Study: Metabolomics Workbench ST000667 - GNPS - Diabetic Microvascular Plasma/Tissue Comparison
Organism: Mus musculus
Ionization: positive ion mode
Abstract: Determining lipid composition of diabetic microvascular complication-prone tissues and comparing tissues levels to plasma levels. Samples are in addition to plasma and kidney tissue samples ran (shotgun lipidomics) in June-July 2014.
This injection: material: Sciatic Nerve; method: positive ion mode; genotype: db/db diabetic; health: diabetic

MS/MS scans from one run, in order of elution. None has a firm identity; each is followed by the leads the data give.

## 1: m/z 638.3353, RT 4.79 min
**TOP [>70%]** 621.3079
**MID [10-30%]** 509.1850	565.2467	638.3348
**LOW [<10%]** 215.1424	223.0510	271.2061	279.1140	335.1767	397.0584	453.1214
Ion formula probably C33H54NO7P2+. Confidence 0.59.
Candidates for C33H50O7P2 [M+NH4]+, with the chance of each: CC(C)(C)c1ccc(OP2OCC3(CO2)COP(=O)(Oc2ccc(C(C)(C)C)cc2C(C)(C)C)OC3)c(C(C)(C)C)c1, p=39%; other, p=61%
Annotated peaks: m/z 638.3348 precursor; m/z 621.3079 C33H51O7P2+ loss of NH3; m/z 565.2467 C29H43O7P2+ loss of C4H11N; m/z 509.1850 C25H35O7P2+; m/z 453.1214 C21H27O7P2+

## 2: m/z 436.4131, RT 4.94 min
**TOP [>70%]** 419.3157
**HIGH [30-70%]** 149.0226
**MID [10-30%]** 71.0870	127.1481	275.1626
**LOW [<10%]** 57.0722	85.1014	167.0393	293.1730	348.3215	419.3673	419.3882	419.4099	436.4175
Low-mass fragments fit 127.1481 C9H19+, 85.1014 C6H13+. No formula scored well. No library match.

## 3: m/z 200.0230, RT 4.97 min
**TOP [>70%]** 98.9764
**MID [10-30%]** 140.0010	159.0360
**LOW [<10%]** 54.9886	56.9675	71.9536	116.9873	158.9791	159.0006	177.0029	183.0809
Probably not a sample metabolite as such: calcium adduct ion, CaC6H10NO4+. Confidence 0.80.

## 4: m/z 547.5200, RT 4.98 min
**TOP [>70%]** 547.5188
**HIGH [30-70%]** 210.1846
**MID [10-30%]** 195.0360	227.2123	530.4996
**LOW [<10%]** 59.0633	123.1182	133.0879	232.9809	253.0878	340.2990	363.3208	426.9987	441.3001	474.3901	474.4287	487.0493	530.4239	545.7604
Losses from the precursor: NH3 to 530.4996. Low-mass fragments fit 123.1182 C9H15+. Ranked ion formulas (unconfirmed): C35H67N2O2+, score 0.09. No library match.

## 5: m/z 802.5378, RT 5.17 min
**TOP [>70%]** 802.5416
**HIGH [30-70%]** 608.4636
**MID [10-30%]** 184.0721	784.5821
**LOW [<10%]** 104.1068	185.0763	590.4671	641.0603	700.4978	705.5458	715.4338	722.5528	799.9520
Likely the lipid PC 38:8 (C46H76NO8P, [M+H]+). Confidence 0.72.
Annotated peaks: m/z 802.5416 precursor; m/z 184.0721 C9H12O4+•

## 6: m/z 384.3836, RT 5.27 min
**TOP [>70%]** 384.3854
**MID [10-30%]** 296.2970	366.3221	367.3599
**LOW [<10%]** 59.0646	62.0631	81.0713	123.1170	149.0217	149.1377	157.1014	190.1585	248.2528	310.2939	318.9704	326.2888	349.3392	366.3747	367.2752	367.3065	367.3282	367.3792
Ion formula probably C24H50NO2+. This scan alone may not settle the call.

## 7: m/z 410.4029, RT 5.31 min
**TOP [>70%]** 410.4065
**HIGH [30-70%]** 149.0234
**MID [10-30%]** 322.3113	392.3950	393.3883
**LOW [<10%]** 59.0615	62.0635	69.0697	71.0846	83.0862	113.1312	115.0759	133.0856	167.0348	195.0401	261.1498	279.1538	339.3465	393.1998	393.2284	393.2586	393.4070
Losses from the precursor: H2O to 392.3950. Low-mass fragments fit 71.0846 C5H11+, 69.0697 C5H9+, 59.0615 C2H7N2+. No formula scored well. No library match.

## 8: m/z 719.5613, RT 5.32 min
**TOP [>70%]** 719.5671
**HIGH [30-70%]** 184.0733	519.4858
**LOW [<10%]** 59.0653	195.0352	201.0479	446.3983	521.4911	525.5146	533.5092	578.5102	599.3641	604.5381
Ranked ion formulas (unconfirmed): C39H80N2O7P+, score 0.09. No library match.

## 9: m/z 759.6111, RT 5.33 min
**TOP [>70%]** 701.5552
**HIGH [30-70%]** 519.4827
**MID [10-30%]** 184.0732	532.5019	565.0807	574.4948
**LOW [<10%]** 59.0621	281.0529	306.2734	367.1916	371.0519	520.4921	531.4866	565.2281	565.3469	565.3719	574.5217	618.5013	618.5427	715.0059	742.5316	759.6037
Ranked ion formulas (unconfirmed): C46H84N2O4P+, score 0.09. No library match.

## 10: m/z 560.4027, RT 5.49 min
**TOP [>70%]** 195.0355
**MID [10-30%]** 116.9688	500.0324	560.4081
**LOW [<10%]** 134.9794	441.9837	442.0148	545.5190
Ranked ion formulas (unconfirmed): C30H59NO6P+, score 0.20. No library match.

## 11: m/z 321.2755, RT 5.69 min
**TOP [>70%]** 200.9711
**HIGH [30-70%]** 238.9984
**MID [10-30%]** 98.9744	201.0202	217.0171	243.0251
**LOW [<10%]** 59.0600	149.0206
Ion formula C19H38NaO2+; adduct and structure open. This ion alone may not settle the call.

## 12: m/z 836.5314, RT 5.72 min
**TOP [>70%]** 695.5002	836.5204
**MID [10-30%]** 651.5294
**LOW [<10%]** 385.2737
Ion formula probably C44H80NNaO10P+. This ion alone may not settle the call. Confidence 0.83.

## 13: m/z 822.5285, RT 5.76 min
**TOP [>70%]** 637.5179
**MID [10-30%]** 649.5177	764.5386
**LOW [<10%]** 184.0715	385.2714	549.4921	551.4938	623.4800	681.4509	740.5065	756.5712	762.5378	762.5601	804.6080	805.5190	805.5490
Ion formula probably C45H77NO10P+. This scan alone may not settle the call.

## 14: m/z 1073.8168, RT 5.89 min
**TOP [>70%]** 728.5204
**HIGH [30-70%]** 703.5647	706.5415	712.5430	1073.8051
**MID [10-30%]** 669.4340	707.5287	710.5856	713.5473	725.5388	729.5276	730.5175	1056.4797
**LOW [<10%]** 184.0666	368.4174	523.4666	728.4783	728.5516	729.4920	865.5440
Ion formula probably C63H114N2O9P+. Confidence 0.56.
Annotated peaks: m/z 730.5175 C43H73NO6P+; m/z 728.5204 C40H75NO8P+; m/z 712.5430 C44H75NO4P+; m/z 710.5856 C42H81NO5P+

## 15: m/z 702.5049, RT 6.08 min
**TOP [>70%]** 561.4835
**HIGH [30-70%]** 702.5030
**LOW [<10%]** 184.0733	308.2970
Ion formula probably C38H73NO8P+. Confidence 0.82.

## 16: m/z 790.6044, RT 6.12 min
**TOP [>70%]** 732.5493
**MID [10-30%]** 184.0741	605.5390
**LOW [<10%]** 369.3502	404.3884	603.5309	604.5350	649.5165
Ion formula probably C47H85NO6P+. This ion alone may not settle the call. Confidence 0.56.
Annotated peaks: m/z 732.5493 C44H77O6P+•; m/z 369.3502 C27H45+; m/z 184.0741 C5H15NO4P+

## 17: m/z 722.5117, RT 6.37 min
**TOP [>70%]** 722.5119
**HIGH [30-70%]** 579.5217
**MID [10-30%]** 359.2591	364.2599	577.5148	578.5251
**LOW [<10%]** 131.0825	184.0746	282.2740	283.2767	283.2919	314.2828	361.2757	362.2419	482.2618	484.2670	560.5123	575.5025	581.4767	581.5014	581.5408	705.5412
Ion formula C41H73NO7P+; adduct and structure open. This scan alone may not settle the call. Confidence 0.91.
Annotated peaks: m/z 722.5119 precursor; m/z 364.2599 C18H39NO4P+; m/z 361.2757 C23H37O3+; m/z 359.2591 C23H35O3+; m/z 184.0746 C5H15NO4P+

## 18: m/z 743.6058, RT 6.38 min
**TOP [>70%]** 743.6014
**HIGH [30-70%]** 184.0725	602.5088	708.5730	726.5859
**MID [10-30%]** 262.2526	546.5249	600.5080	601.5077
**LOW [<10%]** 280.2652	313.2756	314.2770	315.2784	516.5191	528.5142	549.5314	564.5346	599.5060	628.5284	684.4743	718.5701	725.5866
Likely the lipid SM 37:2;O2 (C42H83N2O6P, [M+H]+). This scan alone may not settle the call. Confidence 0.84.
Annotated peaks: m/z 743.6014 precursor; m/z 726.5859 C42H81NO6P+ loss of NH3; m/z 708.5730 C42H79NO5P+ loss of H2O + NH3; m/z 564.5346 C36H70NO3+; m/z 546.5249 C36H68NO2+; m/z 528.5142 C36H66NO+; m/z 262.2526 C18H32N+; m/z 184.0725 C5H15NO4P+

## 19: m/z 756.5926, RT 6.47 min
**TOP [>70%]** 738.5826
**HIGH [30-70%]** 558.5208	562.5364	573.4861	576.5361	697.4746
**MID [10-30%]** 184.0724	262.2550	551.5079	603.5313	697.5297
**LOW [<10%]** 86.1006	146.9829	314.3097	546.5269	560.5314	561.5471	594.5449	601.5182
Ion formula C43H82NO9+; adduct and structure open. Confidence 0.98.
Annotated peaks: m/z 697.5297 C40H73O9+ loss of C3H9N; m/z 603.5313 C39H71O4+; m/z 594.5449 C37H72NO4+; m/z 576.5361 C37H70NO3+; m/z 562.5364 C40H68N+; m/z 551.5079 C35H67O4+; m/z 546.5269 C36H68NO2+; m/z 262.2550 C18H32N+; m/z 184.0724 C9H12O4+•

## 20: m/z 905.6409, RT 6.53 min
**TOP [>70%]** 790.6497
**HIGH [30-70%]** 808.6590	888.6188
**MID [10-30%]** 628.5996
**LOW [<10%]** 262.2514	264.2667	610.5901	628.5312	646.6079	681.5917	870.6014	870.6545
Tentatively the lipid SHexCer 42:3;O2 (C48H89NO11S, [M+NH4]+). Confidence 0.54.
Annotated peaks: m/z 888.6188 C48H90NO11S+ loss of NH3

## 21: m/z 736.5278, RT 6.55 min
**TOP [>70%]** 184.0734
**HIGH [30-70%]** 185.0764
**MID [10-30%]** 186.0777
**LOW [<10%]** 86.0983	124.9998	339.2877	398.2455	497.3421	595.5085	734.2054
C42H75NO7P+; most likely C42H74NO7P as [M+H]+. No structure assigned. Confidence 0.82.
Annotated peaks: m/z 339.2877 C21H39O3+; m/z 184.0734 C5H15NO4P+

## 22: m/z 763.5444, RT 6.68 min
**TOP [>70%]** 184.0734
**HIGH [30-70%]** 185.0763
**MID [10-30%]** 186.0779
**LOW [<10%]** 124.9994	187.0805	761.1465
Ion formula probably C44H77NO7P+. The selected precursor is its M+1 isotope peak. Confidence 0.51.
